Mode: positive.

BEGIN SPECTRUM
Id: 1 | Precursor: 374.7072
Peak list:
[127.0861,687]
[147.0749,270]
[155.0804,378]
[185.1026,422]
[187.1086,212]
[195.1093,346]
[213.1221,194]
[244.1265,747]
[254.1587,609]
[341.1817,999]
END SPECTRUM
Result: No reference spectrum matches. No confident formula. Fragments with one fitting formula: 147.0749 C5H11N2O3+. tR 0.7 min.

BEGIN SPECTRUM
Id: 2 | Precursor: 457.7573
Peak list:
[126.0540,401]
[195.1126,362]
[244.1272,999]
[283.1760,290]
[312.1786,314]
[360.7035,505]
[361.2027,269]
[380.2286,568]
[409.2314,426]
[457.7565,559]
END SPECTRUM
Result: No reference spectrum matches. No confident formula. tR 0.7 min.

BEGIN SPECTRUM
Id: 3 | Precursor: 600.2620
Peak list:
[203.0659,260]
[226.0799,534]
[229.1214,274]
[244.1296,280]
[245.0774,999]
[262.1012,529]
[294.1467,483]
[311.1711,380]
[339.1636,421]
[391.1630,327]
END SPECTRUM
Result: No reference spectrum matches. No confident formula. tR 2.8 min.

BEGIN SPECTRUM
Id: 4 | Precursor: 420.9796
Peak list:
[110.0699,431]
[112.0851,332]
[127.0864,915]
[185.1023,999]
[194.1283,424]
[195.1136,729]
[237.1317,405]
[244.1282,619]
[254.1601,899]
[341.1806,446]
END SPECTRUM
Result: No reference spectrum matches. No confident formula. Fragments with one fitting formula: 127.0864 C6H11N2O+. tR 2.8 min.

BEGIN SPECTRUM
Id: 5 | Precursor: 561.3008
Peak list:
[127.0852,207] = C6H11N2O+
[147.0755,266] = C5H11N2O3+
[244.1263,772]
[341.1813,273]
[408.1887,234]
[424.2003,224]
[451.2260,233] = C20H31N6O6+
[518.6122,204]
[559.2736,225]
[561.3023,999] = C27H41N6O7+ (precursor)
END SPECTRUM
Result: Likely formula C27H40N6O7 ([M+H]+, ion C27H41N6O7+). This scan alone may not settle the call. tR 2.8 min.
Candidates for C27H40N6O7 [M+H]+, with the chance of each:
  0.34 NCC(=O)N1CCCC1C(=O)N1CCCC1C(=O)N1CCCC1C(=O)N1CCCC1C(=O)N1CCCC1C(=O)O
  0.04 O=C(NCC(=O)N1CCCC1C(=O)N1CCCC1C(=O)N1CCCC1C(=O)N1CCCC1C(=O)O)C1CCCN1 (in silico)
  0.62 something else

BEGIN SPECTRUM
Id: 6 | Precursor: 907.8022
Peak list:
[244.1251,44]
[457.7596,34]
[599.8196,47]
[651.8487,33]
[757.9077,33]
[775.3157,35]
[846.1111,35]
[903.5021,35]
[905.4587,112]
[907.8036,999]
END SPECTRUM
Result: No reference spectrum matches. No confident formula. tR 2.9 min.

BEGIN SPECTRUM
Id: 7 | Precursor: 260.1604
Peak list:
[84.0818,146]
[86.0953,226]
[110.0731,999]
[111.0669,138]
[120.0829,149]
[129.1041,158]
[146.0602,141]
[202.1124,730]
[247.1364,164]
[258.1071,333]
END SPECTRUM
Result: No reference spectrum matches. No confident formula. Fragments with one fitting formula: 86.0953 C5H12N+. Often a marker: 86.0953 (leucine or isoleucine immonium); isomers are possible. tR 3.0 min.

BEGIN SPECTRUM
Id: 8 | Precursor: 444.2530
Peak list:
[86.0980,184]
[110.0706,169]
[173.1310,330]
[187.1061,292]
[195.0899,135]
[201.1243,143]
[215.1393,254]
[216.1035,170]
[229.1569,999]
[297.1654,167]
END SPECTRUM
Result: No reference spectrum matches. No confident formula. Fragments with one fitting formula: 173.1310 C13H17+. tR 3.0 min.

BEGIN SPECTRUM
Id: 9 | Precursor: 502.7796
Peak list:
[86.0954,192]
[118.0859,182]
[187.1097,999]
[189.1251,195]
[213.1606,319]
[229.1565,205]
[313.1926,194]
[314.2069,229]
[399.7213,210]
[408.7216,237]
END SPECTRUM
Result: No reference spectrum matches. No confident formula. Fragments with one fitting formula: 118.0859 C5H12NO2+, 86.0954 C5H12N+. Often a marker: 86.0954 (leucine or isoleucine immonium); isomers are possible. tR 3.0 min.

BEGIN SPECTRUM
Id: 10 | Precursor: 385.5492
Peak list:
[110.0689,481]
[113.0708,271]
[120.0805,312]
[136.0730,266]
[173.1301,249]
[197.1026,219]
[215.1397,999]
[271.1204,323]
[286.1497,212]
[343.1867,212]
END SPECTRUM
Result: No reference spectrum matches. No confident formula. Fragments with one fitting formula: 120.0805 C8H10N+, 113.0708 C5H9N2O+. Often a marker: 120.0805 (phenylalanine immonium); isomers are possible. tR 3.2 min.

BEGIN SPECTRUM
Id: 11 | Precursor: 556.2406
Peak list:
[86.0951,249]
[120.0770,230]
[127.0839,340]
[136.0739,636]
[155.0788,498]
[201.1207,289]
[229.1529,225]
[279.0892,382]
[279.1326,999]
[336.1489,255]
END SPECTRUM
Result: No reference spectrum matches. No confident formula. Fragments with one fitting formula: 86.0951 C5H12N+. Often a marker: 86.0951 (leucine or isoleucine immonium); isomers are possible. tR 3.3 min.

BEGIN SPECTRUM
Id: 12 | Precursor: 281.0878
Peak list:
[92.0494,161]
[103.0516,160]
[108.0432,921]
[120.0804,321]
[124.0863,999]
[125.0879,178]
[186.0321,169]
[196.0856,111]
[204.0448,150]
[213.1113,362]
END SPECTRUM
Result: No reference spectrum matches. No confident formula. Fragments with one fitting formula: 120.0804 C8H10N+, 92.0494 C6H6N+. Often a marker: 120.0804 (phenylalanine immonium); isomers are possible. tR 3.3 min.

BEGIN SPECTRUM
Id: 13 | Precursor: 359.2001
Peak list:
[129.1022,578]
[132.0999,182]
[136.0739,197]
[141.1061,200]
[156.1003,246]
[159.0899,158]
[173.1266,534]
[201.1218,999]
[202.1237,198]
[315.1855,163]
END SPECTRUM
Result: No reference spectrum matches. No confident formula. Fragments with one fitting formula: 129.1022 C6H13N2O+. tR 3.4 min.

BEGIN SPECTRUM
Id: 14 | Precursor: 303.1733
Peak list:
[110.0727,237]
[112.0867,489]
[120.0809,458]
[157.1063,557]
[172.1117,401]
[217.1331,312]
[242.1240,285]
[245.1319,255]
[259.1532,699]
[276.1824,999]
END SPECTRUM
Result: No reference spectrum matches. No confident formula. tR 3.4 min.

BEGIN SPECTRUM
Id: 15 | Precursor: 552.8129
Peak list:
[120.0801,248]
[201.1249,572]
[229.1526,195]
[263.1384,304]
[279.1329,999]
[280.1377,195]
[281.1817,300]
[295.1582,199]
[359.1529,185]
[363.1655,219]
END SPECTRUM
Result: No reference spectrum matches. No confident formula. Fragments with one fitting formula: 120.0801 C8H10N+. Often a marker: 120.0801 (phenylalanine immonium); isomers are possible. tR 3.4 min.

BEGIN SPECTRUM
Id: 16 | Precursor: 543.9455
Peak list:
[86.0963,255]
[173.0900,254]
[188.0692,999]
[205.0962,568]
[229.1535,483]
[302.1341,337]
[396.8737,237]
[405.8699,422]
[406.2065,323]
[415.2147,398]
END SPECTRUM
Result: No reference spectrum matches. No confident formula. Fragments with one fitting formula: 86.0963 C5H12N+. Often a marker: 86.0963 (leucine or isoleucine immonium); isomers are possible. tR 3.4 min.

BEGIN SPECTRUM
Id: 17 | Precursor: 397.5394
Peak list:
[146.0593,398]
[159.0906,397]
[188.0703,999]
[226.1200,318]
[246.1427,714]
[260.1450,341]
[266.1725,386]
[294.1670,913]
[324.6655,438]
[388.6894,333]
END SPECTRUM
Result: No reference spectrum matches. No confident formula. tR 3.5 min.

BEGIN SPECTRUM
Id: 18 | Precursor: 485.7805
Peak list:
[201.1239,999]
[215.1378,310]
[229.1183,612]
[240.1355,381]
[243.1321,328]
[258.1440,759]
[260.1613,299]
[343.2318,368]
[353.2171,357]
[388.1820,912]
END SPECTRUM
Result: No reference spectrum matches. No confident formula. tR 3.5 min.

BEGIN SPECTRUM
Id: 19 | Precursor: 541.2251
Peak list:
[136.0746,178] = C8H10NO+
[182.0824,154] = C12H10N2+•
[187.1060,144] = C8H15N2O3+
[199.1802,142] = C11H23N2O+
[203.1010,152] = C8H15N2O4+
[229.1540,999]
[230.1556,186]
[239.1045,172]
[263.1405,189]
[442.1583,160]
END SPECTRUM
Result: Tentative composition C25H34N4NaO8+. This ion alone may not settle the call. tR 3.5 min.

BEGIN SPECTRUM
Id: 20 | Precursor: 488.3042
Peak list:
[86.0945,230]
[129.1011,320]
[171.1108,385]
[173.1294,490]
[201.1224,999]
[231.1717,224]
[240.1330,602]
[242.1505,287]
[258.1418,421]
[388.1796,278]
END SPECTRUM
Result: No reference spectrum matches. No confident formula. tR 3.5 min.

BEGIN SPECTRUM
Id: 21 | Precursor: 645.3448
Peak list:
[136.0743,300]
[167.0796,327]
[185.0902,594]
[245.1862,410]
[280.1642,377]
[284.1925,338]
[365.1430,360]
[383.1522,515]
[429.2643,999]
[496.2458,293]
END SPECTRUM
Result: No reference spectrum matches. No confident formula. tR 3.6 min.

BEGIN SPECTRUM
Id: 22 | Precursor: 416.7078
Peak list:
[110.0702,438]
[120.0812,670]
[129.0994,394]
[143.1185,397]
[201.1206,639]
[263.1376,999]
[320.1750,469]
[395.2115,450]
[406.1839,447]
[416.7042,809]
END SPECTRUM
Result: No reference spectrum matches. No confident formula. tR 3.6 min.

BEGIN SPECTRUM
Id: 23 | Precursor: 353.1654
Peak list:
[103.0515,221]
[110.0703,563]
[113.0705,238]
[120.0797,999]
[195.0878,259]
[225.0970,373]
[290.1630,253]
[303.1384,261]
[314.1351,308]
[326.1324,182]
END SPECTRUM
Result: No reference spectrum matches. No confident formula. Fragments with one fitting formula: 120.0797 C8H10N+, 113.0705 C5H9N2O+. Often a marker: 120.0797 (phenylalanine immonium); isomers are possible. tR 3.7 min.

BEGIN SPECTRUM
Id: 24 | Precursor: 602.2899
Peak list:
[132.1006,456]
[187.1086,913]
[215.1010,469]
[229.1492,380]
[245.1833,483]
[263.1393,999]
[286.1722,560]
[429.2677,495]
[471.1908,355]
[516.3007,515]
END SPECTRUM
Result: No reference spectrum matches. No confident formula. tR 3.7 min.

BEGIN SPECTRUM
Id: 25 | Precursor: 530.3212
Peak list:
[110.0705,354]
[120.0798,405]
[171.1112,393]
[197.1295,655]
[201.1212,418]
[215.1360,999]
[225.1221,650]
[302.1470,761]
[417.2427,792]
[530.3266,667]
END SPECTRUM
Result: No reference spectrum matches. No confident formula. Fragments with one fitting formula: 120.0798 C8H10N+. Often a marker: 120.0798 (phenylalanine immonium); isomers are possible. tR 3.8 min.

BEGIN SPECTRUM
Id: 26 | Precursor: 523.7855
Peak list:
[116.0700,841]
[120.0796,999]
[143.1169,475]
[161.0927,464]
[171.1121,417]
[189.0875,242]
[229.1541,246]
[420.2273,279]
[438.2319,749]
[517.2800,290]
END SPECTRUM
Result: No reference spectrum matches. No confident formula. Fragments with one fitting formula: 120.0796 C8H10N+, 116.0700 C5H10NO2+. Often a marker: 120.0796 (phenylalanine immonium); isomers are possible. tR 3.8 min.

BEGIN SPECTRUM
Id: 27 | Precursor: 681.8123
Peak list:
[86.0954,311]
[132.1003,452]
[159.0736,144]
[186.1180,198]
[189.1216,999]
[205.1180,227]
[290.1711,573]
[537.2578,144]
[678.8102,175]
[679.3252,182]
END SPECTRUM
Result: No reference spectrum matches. No confident formula. Fragments with one fitting formula: 86.0954 C5H12N+. Often a marker: 86.0954 (leucine or isoleucine immonium); isomers are possible. tR 3.8 min.

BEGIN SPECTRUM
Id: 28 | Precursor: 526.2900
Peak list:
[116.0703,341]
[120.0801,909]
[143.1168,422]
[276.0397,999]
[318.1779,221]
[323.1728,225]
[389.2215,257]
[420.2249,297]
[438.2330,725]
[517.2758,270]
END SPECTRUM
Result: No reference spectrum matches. No confident formula. Fragments with one fitting formula: 120.0801 C8H10N+, 116.0703 C5H10NO2+. Often a marker: 120.0801 (phenylalanine immonium); isomers are possible. tR 3.8 min.

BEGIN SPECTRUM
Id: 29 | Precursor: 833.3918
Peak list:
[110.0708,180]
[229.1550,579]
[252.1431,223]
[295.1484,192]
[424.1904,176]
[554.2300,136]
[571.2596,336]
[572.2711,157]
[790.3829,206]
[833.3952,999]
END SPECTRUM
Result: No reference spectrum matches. No confident formula. Neutral losses: HNCO to 790.3829. tR 3.9 min.

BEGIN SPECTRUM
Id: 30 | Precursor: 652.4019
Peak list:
[169.1305,232]
[197.1283,151] = C10H17N2O2+
[228.1348,155]
[229.1532,999] = C11H21N2O3+
[230.1582,141]
[311.1705,214] = C14H23N4O4+
[325.1853,216]
[396.2622,253] = C24H34N3O2+
[424.2541,315] = C20H34N5O5+
[425.2700,161]
END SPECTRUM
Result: Tentative composition C31H54N7O8+. tR 4.1 min.

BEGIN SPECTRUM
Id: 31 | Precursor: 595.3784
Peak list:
[120.0758,95] = C3H10N3O2+
[136.0749,91] = C8H10NO+
[169.1328,335] = C9H17N2O+
[171.1091,145]
[197.1281,233] = C10H17N2O2+
[229.1538,999] = C11H21N2O3+
[235.1075,150] = C12H15N2O3+
[268.1662,406]
[367.2360,195]
[425.2797,78] = C26H37N2O3+
END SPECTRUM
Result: Tentative composition C29H51N6O7+. This ion alone may not settle the call. tR 4.1 min.

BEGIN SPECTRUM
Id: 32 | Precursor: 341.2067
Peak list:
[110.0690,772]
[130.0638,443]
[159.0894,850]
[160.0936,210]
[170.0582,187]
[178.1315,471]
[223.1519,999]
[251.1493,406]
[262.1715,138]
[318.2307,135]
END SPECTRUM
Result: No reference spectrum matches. No confident formula. Fragments with one fitting formula: 130.0638 C9H8N+. Often a marker: 130.0638 (indole methylene); isomers are possible. tR 4.3 min.

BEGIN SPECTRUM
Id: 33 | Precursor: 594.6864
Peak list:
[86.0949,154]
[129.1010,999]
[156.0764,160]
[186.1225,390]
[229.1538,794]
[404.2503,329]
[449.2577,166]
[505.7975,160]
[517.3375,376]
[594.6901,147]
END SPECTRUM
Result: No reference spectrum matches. No confident formula. Fragments with one fitting formula: 86.0949 C5H12N+. Often a marker: 86.0949 (leucine or isoleucine immonium); isomers are possible. tR 4.3 min.

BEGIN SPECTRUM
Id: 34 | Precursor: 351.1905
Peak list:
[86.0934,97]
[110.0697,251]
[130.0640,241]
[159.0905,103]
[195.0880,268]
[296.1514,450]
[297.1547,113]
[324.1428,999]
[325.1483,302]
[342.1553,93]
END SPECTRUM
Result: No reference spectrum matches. No confident formula. Fragments with one fitting formula: 159.0905 C10H11N2+, 130.0640 C9H8N+. Often a marker: 130.0640 (indole methylene); isomers are possible. tR 4.4 min.

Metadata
Organism: Homo sapiens
Mass spectrometer: maXis
Material: sputum
Extract: ethyl acetate and methanol
Method: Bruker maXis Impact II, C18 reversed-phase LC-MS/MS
Clinical group: cystic fibrosis
Study: Longitudinal CF Sputum Samples
Keywords: Cystic Fibrosis
